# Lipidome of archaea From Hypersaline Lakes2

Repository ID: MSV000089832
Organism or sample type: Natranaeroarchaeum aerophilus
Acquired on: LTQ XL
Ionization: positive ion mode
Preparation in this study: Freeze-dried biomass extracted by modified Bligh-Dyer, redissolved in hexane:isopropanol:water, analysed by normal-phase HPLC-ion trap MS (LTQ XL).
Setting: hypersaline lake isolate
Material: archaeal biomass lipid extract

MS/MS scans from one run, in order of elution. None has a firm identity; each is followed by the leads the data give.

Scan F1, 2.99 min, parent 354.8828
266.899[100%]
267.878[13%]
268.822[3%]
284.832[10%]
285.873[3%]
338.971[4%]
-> Likely inorganic or metal-containing ion.

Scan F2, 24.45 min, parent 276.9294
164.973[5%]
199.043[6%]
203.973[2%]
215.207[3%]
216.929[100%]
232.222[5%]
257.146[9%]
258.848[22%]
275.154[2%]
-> Likely inorganic or metal-containing ion.

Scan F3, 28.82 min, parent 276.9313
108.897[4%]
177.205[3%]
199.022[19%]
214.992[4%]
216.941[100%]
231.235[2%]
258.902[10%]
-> Likely inorganic or metal-containing ion.
